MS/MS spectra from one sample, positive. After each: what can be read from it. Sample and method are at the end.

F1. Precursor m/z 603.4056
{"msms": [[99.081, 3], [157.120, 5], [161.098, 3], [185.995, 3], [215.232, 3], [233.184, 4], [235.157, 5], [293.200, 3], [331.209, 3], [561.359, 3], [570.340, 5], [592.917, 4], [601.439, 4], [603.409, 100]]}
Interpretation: Composition C30H60NaO10+; not identified further. Another ion of the same compound would help confirm this. Retention 496 s.

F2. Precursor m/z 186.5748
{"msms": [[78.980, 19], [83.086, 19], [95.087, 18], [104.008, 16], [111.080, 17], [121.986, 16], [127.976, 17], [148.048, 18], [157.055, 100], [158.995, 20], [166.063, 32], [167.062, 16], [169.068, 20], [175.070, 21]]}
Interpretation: No formula scored well. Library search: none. Retention 117 s.

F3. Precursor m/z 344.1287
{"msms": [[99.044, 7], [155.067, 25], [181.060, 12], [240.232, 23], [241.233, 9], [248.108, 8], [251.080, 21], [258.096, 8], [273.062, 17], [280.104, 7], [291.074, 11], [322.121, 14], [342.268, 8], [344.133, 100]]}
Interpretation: No formula scored well. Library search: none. Retention 288 s.

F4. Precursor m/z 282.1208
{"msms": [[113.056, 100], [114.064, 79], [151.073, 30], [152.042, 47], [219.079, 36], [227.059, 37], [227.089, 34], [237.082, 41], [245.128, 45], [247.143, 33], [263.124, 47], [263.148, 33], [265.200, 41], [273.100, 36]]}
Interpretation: No formula scored well. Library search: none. Retention 182 s.

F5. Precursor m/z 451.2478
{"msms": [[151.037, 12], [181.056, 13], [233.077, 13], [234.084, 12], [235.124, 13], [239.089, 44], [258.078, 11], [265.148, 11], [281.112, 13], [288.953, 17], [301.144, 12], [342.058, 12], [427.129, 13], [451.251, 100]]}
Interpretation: Ion formula probably C19H40NaO10+. Another ion of the same compound would help confirm this. Retention 172 s.

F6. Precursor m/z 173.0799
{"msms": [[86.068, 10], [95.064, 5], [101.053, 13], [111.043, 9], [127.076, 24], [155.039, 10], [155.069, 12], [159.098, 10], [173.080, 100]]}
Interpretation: C8H13O4+; most likely C8H12O4 as [M+H]+. No structure assigned. Retention 164 s.

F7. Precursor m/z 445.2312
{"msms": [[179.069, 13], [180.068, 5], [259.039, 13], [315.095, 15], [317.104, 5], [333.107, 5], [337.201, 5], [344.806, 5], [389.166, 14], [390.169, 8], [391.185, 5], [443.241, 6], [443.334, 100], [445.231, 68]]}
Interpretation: Ion formula probably C20H39NaO7P+. Retention 405 s.

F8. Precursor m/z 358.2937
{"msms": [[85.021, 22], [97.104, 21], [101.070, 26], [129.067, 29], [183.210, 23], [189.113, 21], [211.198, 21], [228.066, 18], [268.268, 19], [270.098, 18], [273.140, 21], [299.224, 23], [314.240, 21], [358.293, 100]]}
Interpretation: Ion formula probably C20H40NO4+. This scan alone may not settle the call. Much of the strong signal is not assigned to this ion. Retention 315 s.

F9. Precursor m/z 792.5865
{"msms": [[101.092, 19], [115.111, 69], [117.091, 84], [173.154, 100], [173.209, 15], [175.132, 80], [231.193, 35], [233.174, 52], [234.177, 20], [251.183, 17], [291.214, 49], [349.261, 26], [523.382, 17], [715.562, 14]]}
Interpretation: No formula scored well. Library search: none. Retention 477 s.

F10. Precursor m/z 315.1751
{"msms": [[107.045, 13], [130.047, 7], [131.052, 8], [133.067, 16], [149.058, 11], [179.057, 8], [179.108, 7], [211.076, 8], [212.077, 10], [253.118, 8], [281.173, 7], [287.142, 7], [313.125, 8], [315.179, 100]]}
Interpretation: Mass differences fit C2H4 to 287.142. No formula scored well. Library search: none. Retention 221 s.

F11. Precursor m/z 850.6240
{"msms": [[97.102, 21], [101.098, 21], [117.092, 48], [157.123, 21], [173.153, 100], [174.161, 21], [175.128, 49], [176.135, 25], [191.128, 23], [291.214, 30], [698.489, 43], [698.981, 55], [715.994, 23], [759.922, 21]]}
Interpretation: Small ions: 174.161 C8H20N3O+, 101.098 C6H13O+, 97.102 C7H13+. No formula scored well. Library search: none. Retention 555 s.

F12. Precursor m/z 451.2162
{"msms": [[111.043, 17, "C6H7O2+"], [145.064, 13, "C10H9O+"], [155.069, 13, "C8H11O3+"], [173.081, 61, "C8H13O4+"], [217.107, 100, "C10H17O5+"], [218.110, 36], [309.158, 11, "C13H25O8+"], [323.173, 16, "C14H27O8+"], [345.155, 14, "C16H25O8+"], [389.182, 28, "C18H29O9+"], [406.055, 11], [433.208, 79, "C20H33O10+"], [434.206, 25], [435.215, 18]]}
Interpretation: Ion formula probably C20H35O11+. Retention 208 s.
Ranked candidates for C20H34O11 [M+H]+: CC1(CCC(=O)OCCOCCOC(=O)CCC2(C)OCC(CO)O2)OCC(CO)O1: 0.20; C=CC(=O)OCC(O)COCCOCCOCCOCCOCC(O)COC(=O)C=C: 0.06; none of these: 0.74

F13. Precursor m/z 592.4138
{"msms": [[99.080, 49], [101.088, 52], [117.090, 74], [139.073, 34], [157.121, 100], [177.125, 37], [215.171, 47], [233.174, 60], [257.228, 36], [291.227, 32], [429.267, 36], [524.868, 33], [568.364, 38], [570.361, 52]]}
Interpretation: No formula scored well. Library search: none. Retention 497 s.

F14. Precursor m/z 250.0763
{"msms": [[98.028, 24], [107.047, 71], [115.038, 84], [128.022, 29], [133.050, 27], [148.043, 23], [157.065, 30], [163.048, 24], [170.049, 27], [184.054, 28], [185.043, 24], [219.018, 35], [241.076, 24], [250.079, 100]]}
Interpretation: No formula scored well. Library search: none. Retention 154 s.

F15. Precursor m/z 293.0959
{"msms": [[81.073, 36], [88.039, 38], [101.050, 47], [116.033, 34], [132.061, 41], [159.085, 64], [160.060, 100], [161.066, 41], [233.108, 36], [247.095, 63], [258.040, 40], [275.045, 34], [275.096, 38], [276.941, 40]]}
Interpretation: Composition C10H17N2O8+; not identified further. This scan alone may not settle the call. Retention 51 s.

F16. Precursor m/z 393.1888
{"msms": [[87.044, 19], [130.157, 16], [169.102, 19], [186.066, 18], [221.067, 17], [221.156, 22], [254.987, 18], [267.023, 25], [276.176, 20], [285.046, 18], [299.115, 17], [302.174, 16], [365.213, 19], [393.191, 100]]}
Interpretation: Ion formula probably C19H30NaO7+. Another ion of the same compound would help confirm this. Retention 183 s.

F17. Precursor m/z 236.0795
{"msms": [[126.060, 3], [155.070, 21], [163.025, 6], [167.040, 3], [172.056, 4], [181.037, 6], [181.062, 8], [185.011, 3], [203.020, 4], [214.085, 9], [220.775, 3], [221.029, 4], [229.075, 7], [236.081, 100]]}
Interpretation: No formula scored well. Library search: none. Retention 245 s.

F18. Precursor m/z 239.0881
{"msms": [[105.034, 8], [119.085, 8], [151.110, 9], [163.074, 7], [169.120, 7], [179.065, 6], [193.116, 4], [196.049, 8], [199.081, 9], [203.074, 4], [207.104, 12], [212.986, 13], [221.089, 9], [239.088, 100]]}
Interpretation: Ion formula probably C10H16NaO5+. Another ion of the same compound would help confirm this. Retention 197 s.

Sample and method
Source: Homo sapiens
MS platform: maXis
This injection: material: skin swab, armpit; time: Week 5; clinical group: healthy; method: reverse phase C18, positive ESI, Maxis Impact II
Title: Lululemon clothes study
MassIVE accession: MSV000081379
